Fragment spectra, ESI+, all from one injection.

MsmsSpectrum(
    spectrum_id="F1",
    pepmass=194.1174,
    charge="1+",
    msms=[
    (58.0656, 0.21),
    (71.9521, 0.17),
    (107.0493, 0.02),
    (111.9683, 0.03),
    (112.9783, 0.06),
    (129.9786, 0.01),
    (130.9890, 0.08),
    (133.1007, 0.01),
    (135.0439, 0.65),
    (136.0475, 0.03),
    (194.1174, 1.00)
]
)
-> C11H16NO2+; most likely C11H16NO2 as [M]+. No structure assigned. Confidence 0.81. Observed at 4.2 min.
Structure candidates for C11H16NO2 [M]+, most likely first: (4-carboxyphenyl)methyl-trimethylazanium, C[N+](C)(C)Cc1ccc(C(=O)O)cc1: 48% | (3-carboxyphenyl)methyl-trimethylazanium, C[N+](C)(C)Cc1cccc(C(=O)O)c1: 3% | not listed: 49%
Peak formulas, by exact mass: m/z 58.0656 C3H8N+ | m/z 135.0439 C8H7O2+ | m/z 194.1174 C11H16NO2+ precursor

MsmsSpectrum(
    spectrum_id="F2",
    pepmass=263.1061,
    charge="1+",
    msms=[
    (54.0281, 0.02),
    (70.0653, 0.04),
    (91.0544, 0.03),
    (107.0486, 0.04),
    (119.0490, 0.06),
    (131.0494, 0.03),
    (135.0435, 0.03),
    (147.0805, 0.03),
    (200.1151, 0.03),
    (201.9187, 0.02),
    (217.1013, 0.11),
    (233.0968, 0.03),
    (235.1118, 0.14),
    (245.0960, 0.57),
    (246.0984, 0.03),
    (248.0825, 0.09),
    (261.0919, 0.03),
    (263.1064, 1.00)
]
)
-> C18H15O2+; most likely C18H14O2 as [M+H]+. No structure assigned. Confidence 0.71. Observed at 4.3 min.
Peak formulas, by exact mass: m/z 91.0544 C7H7+ | m/z 107.0486 C7H7O+ | m/z 119.0490 C8H7O+ | m/z 131.0494 C9H7O+ | m/z 135.0435 C8H7O2+ | m/z 147.0805 C10H11O+ | m/z 217.1013 C17H13+ | m/z 233.0968 C17H13O+ | m/z 235.1118 C17H15O+ | m/z 245.0960 C18H13O+ | m/z 248.0825 C17H12O2+• | m/z 263.1064 C18H15O2+ precursor

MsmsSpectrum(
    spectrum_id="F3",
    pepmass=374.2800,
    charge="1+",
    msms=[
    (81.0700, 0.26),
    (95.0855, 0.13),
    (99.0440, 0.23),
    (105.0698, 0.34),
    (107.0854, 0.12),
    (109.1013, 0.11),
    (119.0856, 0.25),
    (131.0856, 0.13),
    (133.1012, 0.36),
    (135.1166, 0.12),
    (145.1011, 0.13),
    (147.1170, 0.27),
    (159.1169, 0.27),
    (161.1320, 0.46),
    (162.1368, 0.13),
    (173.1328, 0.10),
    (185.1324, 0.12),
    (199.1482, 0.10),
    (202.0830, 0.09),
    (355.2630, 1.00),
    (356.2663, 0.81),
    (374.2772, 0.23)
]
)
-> Low-mass fragments fit 173.1328 C13H17+, 161.1320 C12H17+, 159.1169 C12H15+, 147.1170 C11H15+, 145.1011 C11H13+, 135.1166 C10H15+, 133.1012 C10H13+, 131.0856 C10H11+, 119.0856 C9H11+, 109.1013 C8H13+, 107.0854 C8H11+, 105.0698 C8H9+, 99.0440 C5H7O2+, 95.0855 C7H11+, 81.0700 C6H9+. Observed at 4.3 min.

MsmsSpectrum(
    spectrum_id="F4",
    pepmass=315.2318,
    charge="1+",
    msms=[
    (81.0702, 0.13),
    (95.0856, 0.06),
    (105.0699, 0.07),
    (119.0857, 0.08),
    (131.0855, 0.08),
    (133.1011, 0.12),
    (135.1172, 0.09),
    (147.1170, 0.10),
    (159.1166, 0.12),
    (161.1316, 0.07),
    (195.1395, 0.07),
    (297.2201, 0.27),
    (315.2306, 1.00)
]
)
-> [M+H-H2O]+ of C21H32O3; best candidate, uncertain: 21-Hydroxypregnenolone, CC12CCC(O)CC1=CCC1C2CCC2(C)C(C(=O)CO)CCC12. Confidence 0.67. Observed at 4.3 min.
Structure candidates, most likely first: 21-Hydroxypregnenolone, CC12CCC(O)CC1=CCC1C2CCC2(C)C(C(=O)CO)CCC12 as [M+H-H2O]+: 67% | 16-Dehydropregnenolone, CC(=O)C1=CCC2C3CC=C4CC(O)CCC4(C)C3CCC12C as [M+H]+: 6% | 3alpha-Hydroxytibolone, C#CC1(O)CCC2C3C(C)CC4=C(CCC(O)C4)C3CCC21C as [M+H]+: 4% | not listed: 23%
Peak formulas, by exact mass: m/z 81.0702 C6H9+ | m/z 95.0856 C7H11+ | m/z 105.0699 C8H9+ | m/z 119.0857 C9H11+ | m/z 131.0855 C10H11+ | m/z 133.1011 C10H13+ | m/z 135.1172 C10H15+ | m/z 147.1170 C11H15+ | m/z 159.1166 C12H15+ | m/z 161.1316 C12H17+ | m/z 297.2201 C21H29O+ | m/z 315.2306 C21H31O2+ precursor

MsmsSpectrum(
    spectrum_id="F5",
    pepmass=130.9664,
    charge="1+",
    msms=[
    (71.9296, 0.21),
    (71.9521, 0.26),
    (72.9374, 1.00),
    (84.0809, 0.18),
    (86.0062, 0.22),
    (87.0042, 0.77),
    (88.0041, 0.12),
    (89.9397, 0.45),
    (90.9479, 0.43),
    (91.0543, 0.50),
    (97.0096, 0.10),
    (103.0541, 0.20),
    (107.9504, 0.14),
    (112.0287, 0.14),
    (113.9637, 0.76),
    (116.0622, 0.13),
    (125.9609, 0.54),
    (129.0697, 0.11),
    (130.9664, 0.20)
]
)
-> Reads as inorganic or metal-containing ion. Confidence 0.80. Observed at 4.4 min.

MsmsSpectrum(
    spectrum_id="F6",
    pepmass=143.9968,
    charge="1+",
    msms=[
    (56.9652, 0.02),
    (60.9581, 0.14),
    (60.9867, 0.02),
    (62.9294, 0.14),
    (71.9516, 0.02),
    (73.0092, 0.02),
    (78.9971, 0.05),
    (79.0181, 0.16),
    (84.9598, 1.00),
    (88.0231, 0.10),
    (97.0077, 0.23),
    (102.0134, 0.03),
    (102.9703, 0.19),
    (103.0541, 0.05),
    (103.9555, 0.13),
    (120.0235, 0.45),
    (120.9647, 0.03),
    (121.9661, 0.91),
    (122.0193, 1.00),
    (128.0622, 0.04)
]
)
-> Reads as inorganic or metal-containing ion. A better scan would help confirm this. Confidence 0.78. Observed at 4.5 min.

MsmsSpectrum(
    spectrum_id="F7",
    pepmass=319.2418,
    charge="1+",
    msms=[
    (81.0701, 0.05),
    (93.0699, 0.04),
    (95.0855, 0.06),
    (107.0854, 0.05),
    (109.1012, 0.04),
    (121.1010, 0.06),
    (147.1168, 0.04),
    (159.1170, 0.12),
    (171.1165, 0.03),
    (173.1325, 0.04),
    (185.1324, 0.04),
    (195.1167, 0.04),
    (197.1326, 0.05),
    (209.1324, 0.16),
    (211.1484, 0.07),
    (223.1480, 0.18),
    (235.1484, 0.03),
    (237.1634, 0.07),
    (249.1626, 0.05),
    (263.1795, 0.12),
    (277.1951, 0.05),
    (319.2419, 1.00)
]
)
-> Tentative composition C24H31+. Confidence 0.77. Observed at 4.5 min.
Peak formulas, by exact mass: m/z 81.0701 C6H9+ | m/z 93.0699 C7H9+ | m/z 95.0855 C7H11+ | m/z 107.0854 C8H11+ | m/z 109.1012 C8H13+ | m/z 121.1010 C9H13+ | m/z 147.1168 C11H15+ | m/z 159.1170 C12H15+ | m/z 171.1165 C13H15+ | m/z 173.1325 C13H17+ | m/z 185.1324 C14H17+ | m/z 195.1167 C15H15+ | m/z 197.1326 C15H17+ | m/z 209.1324 C16H17+ | m/z 211.1484 C16H19+ | m/z 223.1480 C17H19+ | m/z 235.1484 C18H19+ | m/z 237.1634 C18H21+ | m/z 249.1626 C19H21+ | m/z 263.1795 C20H23+ | m/z 277.1951 C21H25+ | m/z 319.2419 C24H31+ precursor

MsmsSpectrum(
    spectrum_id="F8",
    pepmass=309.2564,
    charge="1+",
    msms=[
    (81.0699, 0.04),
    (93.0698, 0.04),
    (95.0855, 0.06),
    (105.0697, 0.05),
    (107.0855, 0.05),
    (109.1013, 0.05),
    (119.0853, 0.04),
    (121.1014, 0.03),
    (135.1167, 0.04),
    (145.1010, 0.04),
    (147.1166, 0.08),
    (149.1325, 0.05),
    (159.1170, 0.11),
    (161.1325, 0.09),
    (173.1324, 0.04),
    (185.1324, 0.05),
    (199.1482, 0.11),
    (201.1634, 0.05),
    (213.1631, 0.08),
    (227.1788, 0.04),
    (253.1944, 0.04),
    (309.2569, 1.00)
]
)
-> Tentative composition C23H33+. Another ion of the same compound would help confirm this. Confidence 0.86. Observed at 4.5 min.
Peak formulas, by exact mass: m/z 81.0699 C6H9+ | m/z 93.0698 C7H9+ | m/z 95.0855 C7H11+ | m/z 105.0697 C8H9+ | m/z 107.0855 C8H11+ | m/z 109.1013 C8H13+ | m/z 119.0853 C9H11+ | m/z 121.1014 C9H13+ | m/z 135.1167 C10H15+ | m/z 145.1010 C11H13+ | m/z 147.1166 C11H15+ | m/z 149.1325 C11H17+ | m/z 159.1170 C12H15+ | m/z 161.1325 C12H17+ | m/z 173.1324 C13H17+ | m/z 185.1324 C14H17+ | m/z 199.1482 C15H19+ | m/z 201.1634 C15H21+ | m/z 213.1631 C16H21+ | m/z 227.1788 C17H23+ | m/z 253.1944 C19H25+ | m/z 309.2569 C23H33+ precursor

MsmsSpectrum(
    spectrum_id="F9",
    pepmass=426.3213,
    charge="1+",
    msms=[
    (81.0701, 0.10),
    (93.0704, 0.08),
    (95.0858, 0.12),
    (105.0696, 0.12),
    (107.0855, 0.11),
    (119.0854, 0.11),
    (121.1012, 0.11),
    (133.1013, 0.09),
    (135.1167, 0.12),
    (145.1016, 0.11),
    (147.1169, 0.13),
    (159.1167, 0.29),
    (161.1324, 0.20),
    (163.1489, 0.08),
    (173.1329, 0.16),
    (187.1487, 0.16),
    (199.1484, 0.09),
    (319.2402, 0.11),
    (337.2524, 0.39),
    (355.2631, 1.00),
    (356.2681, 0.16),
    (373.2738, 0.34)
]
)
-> Likely Muricholic acid, CC(CCC(=O)O)C1CCC2C3C(O)C(O)C4CC(O)CCC4(C)C3CCC12C (C24H40O5, [M+NH4]+). Confidence 0.73. Observed at 4.5 min.
Structure candidates for C24H40O5 [M+NH4]+, most likely first: Muricholic acid, CC(CCC(=O)O)C1CCC2C3C(O)C(O)C4CC(O)CCC4(C)C3CCC12C: 73% | CC(CCC(=O)O)C1CCC2C3C(O)CC4CC(O)CCC4(C)C3C(O)CC12C: 5% | not listed: 22%
Peak formulas, by exact mass: m/z 81.0701 C6H9+ | m/z 93.0704 C7H9+ | m/z 95.0858 C7H11+ | m/z 105.0696 C8H9+ | m/z 107.0855 C8H11+ | m/z 119.0854 C9H11+ | m/z 121.1012 C9H13+ | m/z 133.1013 C10H13+ | m/z 135.1167 C10H15+ | m/z 145.1016 C11H13+ | m/z 147.1169 C11H15+ | m/z 159.1167 C12H15+ | m/z 161.1324 C12H17+ | m/z 163.1489 C12H19+ | m/z 173.1329 C13H17+ | m/z 187.1487 C14H19+ | m/z 199.1484 C15H19+ | m/z 337.2524 C24H33O+ | m/z 355.2631 C24H35O2+ | m/z 373.2738 C24H37O3+

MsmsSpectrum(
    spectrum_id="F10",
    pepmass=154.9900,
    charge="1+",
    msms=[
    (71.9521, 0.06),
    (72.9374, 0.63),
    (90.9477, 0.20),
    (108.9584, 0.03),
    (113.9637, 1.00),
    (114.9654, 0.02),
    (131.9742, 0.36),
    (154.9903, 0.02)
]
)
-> Reads as inorganic or metal-containing ion. Confidence 0.80. Observed at 4.6 min.

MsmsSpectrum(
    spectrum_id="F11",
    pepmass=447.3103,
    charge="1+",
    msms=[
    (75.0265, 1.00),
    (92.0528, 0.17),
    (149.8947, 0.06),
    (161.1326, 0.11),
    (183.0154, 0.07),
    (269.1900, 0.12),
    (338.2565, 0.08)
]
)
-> Tentative composition C27H43O5+. A better scan would help confirm this. Some main peaks are unassigned, so the spectrum may be mixed. Observed at 4.7 min.

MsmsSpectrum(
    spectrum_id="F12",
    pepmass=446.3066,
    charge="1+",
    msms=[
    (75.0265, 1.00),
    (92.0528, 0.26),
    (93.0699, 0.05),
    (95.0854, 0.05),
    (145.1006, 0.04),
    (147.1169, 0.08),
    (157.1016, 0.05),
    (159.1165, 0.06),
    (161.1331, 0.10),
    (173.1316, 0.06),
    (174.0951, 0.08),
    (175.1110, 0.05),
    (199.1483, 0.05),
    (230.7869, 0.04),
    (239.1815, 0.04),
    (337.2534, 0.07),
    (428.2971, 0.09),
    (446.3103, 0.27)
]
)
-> Tentative composition C27H44NO2S+. Confidence 0.72. Observed at 4.7 min.
Structure candidates, most likely first: CSCCNC(=O)CCC(C)C1CCC2C3C(O)C(O)C4CC(O)CCC4(C)C3CCC12C as [M+H-2H2O]+: 17% | CSCCNC(=O)CCC(C)C1CCC2C3C(O)CC4CC(=O)CCC4(C)C3CCC12C as [M+H-H2O]+ (in silico): 6% | not listed: 77%
Peak formulas, by exact mass: m/z 75.0265 C3H7S+ | m/z 92.0528 C3H10NS+ | m/z 93.0699 C7H9+ | m/z 95.0854 C7H11+ | m/z 145.1006 C11H13+ | m/z 147.1169 C11H15+ | m/z 157.1016 C12H13+ | m/z 159.1165 C12H15+ | m/z 161.1331 C12H17+ | m/z 173.1316 C13H17+ | m/z 174.0951 C8H16NOS+ | m/z 175.1110 C12H15O+ | m/z 199.1483 C15H19+ | m/z 337.2534 C24H33O+ | m/z 428.2971 C27H42NOS+ | m/z 446.3103 C27H44NO2S+ precursor

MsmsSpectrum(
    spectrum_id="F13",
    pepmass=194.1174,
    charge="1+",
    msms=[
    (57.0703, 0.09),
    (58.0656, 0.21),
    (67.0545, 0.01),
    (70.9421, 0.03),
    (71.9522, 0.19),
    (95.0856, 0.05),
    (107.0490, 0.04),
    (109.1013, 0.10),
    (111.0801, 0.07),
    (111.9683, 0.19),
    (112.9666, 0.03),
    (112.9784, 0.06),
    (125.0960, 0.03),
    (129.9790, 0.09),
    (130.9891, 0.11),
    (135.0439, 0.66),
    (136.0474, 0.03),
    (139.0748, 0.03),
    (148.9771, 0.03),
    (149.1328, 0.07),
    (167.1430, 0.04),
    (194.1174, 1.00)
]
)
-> C11H16NO2+; most likely C11H16NO2 as [M]+. No structure assigned. Confidence 0.78. Observed at 4.8 min.
Structure candidates for C11H16NO2 [M]+, most likely first: (4-carboxyphenyl)methyl-trimethylazanium, C[N+](C)(C)Cc1ccc(C(=O)O)cc1: 48% | (3-carboxyphenyl)methyl-trimethylazanium, C[N+](C)(C)Cc1cccc(C(=O)O)c1: 3% | not listed: 49%
Peak formulas, by exact mass: m/z 57.0703 C4H9+ | m/z 58.0656 C3H8N+ | m/z 95.0856 C7H11+ | m/z 107.0490 C7H7O+ | m/z 109.1013 C8H13+ | m/z 111.0801 C7H11O+ | m/z 125.0960 C8H13O+ | m/z 135.0439 C8H7O2+ | m/z 139.0748 C8H11O2+ | m/z 194.1174 C11H16NO2+ precursor

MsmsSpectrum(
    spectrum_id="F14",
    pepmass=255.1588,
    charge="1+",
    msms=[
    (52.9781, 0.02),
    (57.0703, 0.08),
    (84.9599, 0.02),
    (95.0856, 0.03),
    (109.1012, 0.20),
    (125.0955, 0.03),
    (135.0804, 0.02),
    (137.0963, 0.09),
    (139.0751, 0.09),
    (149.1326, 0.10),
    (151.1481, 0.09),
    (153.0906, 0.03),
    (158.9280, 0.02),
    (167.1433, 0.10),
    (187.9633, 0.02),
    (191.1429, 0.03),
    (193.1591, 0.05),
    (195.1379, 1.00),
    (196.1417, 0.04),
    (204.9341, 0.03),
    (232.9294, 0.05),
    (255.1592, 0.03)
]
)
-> C14H23O4+; most likely C14H22O4 as [M+H]+. No structure assigned. Confidence 0.90. Observed at 4.8 min.
Peak formulas, by exact mass: m/z 57.0703 C4H9+ | m/z 109.1012 C8H13+ | m/z 137.0963 C9H13O+ | m/z 139.0751 C8H11O2+ | m/z 149.1326 C11H17+ | m/z 151.1481 C11H19+ | m/z 167.1433 C11H19O+ | m/z 193.1591 C13H21O+ | m/z 195.1379 C12H19O2+ | m/z 255.1592 C14H23O4+ precursor

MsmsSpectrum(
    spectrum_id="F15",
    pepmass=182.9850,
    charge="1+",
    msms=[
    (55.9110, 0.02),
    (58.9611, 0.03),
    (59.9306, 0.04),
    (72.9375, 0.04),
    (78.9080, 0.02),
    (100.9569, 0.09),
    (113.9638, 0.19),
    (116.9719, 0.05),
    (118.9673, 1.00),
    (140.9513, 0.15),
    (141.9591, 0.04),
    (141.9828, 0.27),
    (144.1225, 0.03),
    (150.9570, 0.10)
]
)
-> Reads as inorganic or metal-containing ion. Confidence 0.80. Observed at 4.8 min.

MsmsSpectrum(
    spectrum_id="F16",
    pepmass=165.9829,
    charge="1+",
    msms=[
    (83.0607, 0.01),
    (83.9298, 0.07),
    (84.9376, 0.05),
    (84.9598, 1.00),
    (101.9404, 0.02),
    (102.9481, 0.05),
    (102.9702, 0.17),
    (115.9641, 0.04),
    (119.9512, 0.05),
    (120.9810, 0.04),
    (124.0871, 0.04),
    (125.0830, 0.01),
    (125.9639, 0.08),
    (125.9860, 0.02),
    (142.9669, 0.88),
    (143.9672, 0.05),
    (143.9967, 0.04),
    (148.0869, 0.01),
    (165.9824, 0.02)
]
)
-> Reads as inorganic or metal-containing ion. Confidence 0.80. Observed at 4.9 min.

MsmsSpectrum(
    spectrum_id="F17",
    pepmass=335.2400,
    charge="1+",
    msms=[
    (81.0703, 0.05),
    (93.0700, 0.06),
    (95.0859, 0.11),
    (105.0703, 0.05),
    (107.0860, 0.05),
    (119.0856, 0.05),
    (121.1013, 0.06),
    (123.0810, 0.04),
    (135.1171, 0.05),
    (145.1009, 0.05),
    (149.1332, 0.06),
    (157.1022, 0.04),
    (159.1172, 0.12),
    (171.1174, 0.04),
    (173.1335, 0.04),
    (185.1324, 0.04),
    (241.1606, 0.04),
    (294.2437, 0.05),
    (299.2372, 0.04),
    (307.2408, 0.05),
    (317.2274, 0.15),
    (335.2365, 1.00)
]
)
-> Low-mass fragments fit 159.1172 C12H15+, 149.1332 C11H17+, 145.1009 C11H13+, 135.1171 C10H15+, 123.0810 C8H11O+, 121.1013 C9H13+, 119.0856 C9H11+, 107.0860 C8H11+, 105.0703 C8H9+, 95.0859 C7H11+, 93.0700 C7H9+, 81.0703 C6H9+. Observed at 4.9 min.

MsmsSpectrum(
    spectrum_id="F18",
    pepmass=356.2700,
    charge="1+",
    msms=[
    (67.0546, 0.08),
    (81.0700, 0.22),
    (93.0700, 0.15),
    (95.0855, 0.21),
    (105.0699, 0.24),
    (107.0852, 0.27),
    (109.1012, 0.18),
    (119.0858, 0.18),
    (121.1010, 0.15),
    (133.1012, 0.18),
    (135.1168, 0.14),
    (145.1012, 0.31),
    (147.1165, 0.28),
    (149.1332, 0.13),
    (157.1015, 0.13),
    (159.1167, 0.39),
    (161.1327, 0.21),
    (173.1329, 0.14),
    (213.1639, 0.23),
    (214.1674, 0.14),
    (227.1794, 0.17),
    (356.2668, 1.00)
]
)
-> Low-mass fragments fit 173.1329 C13H17+, 161.1327 C12H17+, 159.1167 C12H15+, 157.1015 C12H13+, 149.1332 C11H17+, 147.1165 C11H15+, 145.1012 C11H13+, 135.1168 C10H15+, 133.1012 C10H13+, 121.1010 C9H13+, 119.0858 C9H11+, 109.1012 C8H13+, 107.0852 C8H11+, 105.0699 C8H9+, 95.0855 C7H11+, 93.0700 C7H9+, 81.0700 C6H9+, 67.0546 C5H7+. Formula candidates: C22H34N3O+, score 0.35. Observed at 4.9 min.

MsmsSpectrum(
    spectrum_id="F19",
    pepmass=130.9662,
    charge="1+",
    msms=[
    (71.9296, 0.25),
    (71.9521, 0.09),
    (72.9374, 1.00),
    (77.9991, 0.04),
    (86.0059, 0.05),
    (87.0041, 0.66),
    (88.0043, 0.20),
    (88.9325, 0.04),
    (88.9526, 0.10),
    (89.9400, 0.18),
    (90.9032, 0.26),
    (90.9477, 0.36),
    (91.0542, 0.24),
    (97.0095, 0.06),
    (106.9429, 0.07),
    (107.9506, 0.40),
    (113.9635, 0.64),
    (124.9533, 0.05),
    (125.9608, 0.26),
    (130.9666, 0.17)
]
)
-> Reads as inorganic or metal-containing ion. Confidence 0.80. Observed at 5.0 min.

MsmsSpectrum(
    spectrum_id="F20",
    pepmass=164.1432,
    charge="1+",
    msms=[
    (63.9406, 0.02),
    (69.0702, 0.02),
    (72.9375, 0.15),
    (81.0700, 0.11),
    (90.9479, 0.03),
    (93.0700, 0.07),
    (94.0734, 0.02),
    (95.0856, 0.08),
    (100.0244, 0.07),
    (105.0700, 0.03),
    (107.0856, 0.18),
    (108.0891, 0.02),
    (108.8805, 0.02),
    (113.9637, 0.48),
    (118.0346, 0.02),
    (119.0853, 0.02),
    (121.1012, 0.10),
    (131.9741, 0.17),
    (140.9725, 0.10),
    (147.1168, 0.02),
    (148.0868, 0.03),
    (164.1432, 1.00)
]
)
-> Ion formula C11H18N+; adduct and structure open. A better scan would help confirm this. Observed at 5.1 min.

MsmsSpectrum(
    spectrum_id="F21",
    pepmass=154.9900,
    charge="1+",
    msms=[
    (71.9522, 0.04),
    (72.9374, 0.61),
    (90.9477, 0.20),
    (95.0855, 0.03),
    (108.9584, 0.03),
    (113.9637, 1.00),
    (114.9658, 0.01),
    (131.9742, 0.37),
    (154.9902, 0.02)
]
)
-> Reads as inorganic or metal-containing ion. Confidence 0.80. Observed at 5.1 min.

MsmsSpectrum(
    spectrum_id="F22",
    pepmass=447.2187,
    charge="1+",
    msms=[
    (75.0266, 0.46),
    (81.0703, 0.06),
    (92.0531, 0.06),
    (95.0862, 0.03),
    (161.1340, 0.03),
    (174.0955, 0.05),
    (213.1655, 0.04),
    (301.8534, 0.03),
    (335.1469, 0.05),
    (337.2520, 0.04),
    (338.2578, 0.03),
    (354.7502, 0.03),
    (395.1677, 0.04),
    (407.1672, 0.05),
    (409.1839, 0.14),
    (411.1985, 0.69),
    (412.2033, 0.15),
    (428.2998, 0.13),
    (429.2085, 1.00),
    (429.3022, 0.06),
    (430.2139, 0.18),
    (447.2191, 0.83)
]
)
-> Mass differences fit H2O to 429.2085, 2 H2O to 411.1985. Low-mass fragments fit 81.0703 C6H9+. Formula candidates: C25H35O5S+, score 0.19. Observed at 5.1 min.

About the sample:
Sample origin: Rattus
MS platform: Q Exactive
Preparation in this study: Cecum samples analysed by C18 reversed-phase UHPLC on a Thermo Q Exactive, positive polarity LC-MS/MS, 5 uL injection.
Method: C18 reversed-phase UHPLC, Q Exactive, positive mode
Material: cecum
Project: SEED - Rat Cecum
